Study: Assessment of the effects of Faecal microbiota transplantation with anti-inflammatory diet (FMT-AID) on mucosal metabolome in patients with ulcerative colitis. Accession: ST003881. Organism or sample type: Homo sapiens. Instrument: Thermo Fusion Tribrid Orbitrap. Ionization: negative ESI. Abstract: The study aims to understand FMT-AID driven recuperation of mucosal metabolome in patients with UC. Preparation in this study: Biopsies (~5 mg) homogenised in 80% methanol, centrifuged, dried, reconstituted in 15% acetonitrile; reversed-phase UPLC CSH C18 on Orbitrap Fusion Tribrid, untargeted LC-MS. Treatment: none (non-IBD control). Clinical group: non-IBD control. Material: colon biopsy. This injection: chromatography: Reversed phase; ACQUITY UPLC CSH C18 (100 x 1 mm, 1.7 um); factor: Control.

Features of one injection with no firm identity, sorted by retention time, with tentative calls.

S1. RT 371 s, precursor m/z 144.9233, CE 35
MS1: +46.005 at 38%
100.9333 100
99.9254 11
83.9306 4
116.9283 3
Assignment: Likely inorganic or metal-containing ion. Confidence 0.80.

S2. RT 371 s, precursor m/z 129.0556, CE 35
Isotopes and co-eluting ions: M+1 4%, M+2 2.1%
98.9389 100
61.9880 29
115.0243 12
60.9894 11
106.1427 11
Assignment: Tentative composition C6H9O3-. This scan alone may not settle the call. Some main peaks are unassigned, so the spectrum may be mixed.

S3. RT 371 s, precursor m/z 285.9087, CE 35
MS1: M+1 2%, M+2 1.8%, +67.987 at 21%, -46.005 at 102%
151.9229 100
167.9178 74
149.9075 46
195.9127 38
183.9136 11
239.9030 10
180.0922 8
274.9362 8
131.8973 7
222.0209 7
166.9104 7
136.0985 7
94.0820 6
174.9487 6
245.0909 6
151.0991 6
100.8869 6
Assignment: Likely inorganic or metal-containing ion. Confidence 0.80.

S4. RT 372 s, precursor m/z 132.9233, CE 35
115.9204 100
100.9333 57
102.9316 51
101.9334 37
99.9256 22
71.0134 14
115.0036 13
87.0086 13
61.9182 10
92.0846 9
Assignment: Likely inorganic or metal-containing ion. Confidence 0.80.

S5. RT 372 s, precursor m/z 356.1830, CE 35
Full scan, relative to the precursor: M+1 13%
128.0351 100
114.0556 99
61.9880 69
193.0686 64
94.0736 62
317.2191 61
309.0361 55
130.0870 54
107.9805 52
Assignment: Tentative composition C16H26N3O6-. Confidence 0.53.
Assigned peaks: 114.0556: C5H8NO2-; 128.0351: C5H6NO3-; 130.0870: C6H12NO2-

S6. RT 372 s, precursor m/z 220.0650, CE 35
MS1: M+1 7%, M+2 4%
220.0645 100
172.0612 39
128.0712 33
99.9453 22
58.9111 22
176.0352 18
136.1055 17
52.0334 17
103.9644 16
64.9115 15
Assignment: Tentative composition C8H14NO4S-.

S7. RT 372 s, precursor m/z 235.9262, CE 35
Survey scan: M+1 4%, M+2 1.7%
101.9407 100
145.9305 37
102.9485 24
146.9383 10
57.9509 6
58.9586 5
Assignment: Likely inorganic or metal-containing ion. Confidence 0.80.

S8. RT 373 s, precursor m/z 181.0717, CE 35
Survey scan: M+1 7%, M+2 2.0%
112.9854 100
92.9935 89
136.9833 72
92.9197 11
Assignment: Tentative composition C6H13O6-. Some main peaks are unassigned, so the spectrum may be mixed.

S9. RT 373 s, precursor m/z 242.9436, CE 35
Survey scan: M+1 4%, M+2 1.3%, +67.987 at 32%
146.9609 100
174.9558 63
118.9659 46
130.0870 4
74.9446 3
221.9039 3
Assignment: Likely inorganic or metal-containing ion. This scan alone may not settle the call. Confidence 0.78.

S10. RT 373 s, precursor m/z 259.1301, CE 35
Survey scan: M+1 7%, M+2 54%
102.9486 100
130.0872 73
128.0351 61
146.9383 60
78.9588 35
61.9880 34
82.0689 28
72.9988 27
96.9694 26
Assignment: Composition C11H19N2O5-; not identified further. This scan alone may not settle the call. Some main peaks are unassigned, so the spectrum may be mixed.

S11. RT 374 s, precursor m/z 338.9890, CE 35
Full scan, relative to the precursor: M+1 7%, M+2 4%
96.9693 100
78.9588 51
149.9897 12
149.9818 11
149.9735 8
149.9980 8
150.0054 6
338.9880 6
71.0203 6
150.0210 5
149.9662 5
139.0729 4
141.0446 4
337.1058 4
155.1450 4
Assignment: Tentatively Glucose-1,6-diphosphate, O=P(O)(O)OCC1OC(OP(=O)(O)O)C(O)C(O)C1O or a related isomer (C6H14O12P2, [M-H]-). This scan alone may not settle the call. Confidence 0.52.
Ranked candidates for C6H14O12P2 [M-H]-: Fosfructose, O=P(O)(O)OCC1OC(O)(COP(=O)(O)O)C(O)C1O, p=0.30; Fructose 2,6-bisphosphate, O=P(O)(O)OCC1OC(CO)(OP(=O)(O)O)C(O)C1O, p=0.08; Glucose-1,6-diphosphate, O=P(O)(O)OCC1OC(OP(=O)(O)O)C(O)C(O)C1O, p=0.08; 1,6-di-O-phosphono-fructose, O=C(COP(=O)(O)O)C(O)C(O)C(O)COP(=O)(O)O, p=0.05; something else, p=0.49
Assigned peaks: 78.9588: O3P-; 96.9693: H2O4P-; 338.9880: precursor

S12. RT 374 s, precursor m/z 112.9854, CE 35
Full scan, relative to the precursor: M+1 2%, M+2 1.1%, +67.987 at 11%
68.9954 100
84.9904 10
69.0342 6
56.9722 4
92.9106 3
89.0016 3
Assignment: Likely Trifluoroacetic acid, O=C(O)C(F)(F)F (C2HF3O2, [M-H]-). Likely class: Carboxylic acids and derivatives. Confidence 0.81.
Ranked candidates for C2HF3O2 [M-H]-: Trifluoroacetic acid, O=C(O)C(F)(F)F, p=0.81; something else, p=0.19
Assigned peaks: 68.9954: CF3-; 84.9904: CF3O-

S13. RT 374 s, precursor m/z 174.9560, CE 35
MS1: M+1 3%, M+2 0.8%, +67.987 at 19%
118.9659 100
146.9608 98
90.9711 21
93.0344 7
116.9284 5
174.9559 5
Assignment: Probably not a sample metabolite as such: calcium adduct ion, CaC3H3O6-. Confidence 0.89.

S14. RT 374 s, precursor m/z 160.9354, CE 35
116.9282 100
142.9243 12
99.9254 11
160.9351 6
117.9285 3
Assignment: Likely inorganic or metal-containing ion. Confidence 0.80.

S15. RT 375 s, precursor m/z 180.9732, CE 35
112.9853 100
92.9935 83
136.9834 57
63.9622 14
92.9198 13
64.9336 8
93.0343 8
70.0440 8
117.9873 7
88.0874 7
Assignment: [M-H+HCOONa]- of C2HF3O2; best candidate, uncertain: Trifluoroacetic acid, O=C(O)C(F)(F)F. Another ion of the same compound would help confirm this. Confidence 0.68. The spectrum may be mixed.
Assigned peaks: 112.9853: C2F3O2-; 136.9834: C2HF3NaO2-
